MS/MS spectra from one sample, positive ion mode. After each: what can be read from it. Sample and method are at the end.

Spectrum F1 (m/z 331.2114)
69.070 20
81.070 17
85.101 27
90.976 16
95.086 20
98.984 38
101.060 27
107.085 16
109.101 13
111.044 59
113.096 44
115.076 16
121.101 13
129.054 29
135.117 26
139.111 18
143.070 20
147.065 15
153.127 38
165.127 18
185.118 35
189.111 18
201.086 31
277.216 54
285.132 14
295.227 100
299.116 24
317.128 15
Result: Likely formula C17H30O6 ([M+H]+, ion C17H31O6+). A better scan would help confirm this. (p = 0.90). Retention 12.6 min.
Peaks: m/z 69.070 C5H9+ | m/z 81.070 C6H9+ | m/z 85.101 C6H13+ | m/z 95.086 C7H11+ | m/z 101.060 C5H9O2+ | m/z 107.085 C8H11+ | m/z 109.101 C8H13+ | m/z 111.044 C6H7O2+ | m/z 113.096 C7H13O+ | m/z 115.076 C6H11O2+ | m/z 121.101 C9H13+ | m/z 129.054 C6H9O3+ | m/z 135.117 C10H15+ (C7H16O6 lost) | m/z 139.111 C9H15O+ (C8H16O5 lost) | m/z 143.070 C7H11O3+ (C10H20O3 lost) | m/z 147.065 C6H11O4+ (C11H20O2 lost) | m/z 153.127 C10H17O+ (C7H14O5 lost) | m/z 165.127 C11H17O+ (C6H14O5 lost) | m/z 185.118 C10H17O3+ (C7H14O3 lost) | m/z 189.111 C9H17O4+ (C8H14O2 lost)

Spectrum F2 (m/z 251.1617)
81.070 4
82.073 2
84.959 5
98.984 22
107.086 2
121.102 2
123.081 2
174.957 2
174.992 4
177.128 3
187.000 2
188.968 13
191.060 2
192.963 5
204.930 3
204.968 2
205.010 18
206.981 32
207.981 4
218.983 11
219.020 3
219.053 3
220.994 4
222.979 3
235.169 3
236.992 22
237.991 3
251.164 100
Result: No formula scored well. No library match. Retention 12.6 min.

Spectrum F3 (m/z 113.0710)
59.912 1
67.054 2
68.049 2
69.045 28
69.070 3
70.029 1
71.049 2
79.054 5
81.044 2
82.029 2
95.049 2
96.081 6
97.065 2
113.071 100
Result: Tentatively OCCn1ccnc1 (C5H8N2O, [M+H]+). (p = 0.58). Retention 12.6 min.
Peaks: m/z 68.049 C4H6N+ (CH3NO lost) | m/z 69.045 C3H5N2+ (C2H4O lost) | m/z 70.029 C3H4NO+ (C2H5N lost) | m/z 81.044 C4H5N2+ (CH4O lost) | m/z 82.029 C4H4NO+ (CH5N lost) | m/z 113.071 C5H9N2O+ (precursor)
Chance of each structure for C5H8N2O [M+H]+: OCCn1ccnc1 58% | something else 42%

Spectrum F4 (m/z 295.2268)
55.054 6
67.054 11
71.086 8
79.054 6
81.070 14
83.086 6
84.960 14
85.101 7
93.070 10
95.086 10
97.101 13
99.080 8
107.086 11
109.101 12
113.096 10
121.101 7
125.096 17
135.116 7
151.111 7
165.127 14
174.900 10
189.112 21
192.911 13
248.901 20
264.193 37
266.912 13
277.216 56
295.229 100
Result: Mass differences fit H2O to 277.216. No formula scored well. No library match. Retention 12.6 min.

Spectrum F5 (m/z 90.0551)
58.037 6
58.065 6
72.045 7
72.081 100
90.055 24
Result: The ion is C3H8NO2+. A better scan would help confirm this. Retention 12.6 min.

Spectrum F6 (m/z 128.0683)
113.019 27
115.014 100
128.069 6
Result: The ion is C4H11NNaO2+. Another ion of the same compound would help confirm this. Some main peaks are unassigned, so the spectrum may be mixed. Retention 12.6 min.

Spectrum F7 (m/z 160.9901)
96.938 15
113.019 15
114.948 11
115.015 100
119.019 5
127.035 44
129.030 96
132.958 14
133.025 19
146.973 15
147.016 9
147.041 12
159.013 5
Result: Probably not a sample metabolite as such: magnesium adduct ion, MgC7H5OS+. (p = 0.63). Retention 12.6 min.

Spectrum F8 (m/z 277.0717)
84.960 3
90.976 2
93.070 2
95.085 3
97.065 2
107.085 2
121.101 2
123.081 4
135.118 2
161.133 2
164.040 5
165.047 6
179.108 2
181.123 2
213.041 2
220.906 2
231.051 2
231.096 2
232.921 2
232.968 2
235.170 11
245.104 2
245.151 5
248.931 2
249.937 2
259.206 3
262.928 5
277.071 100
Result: No formula scored well. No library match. Retention 12.6 min.

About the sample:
Species: Mus musculus
Mass spectrometer: Q Exactive HF
Material: pancreatic islets
Study: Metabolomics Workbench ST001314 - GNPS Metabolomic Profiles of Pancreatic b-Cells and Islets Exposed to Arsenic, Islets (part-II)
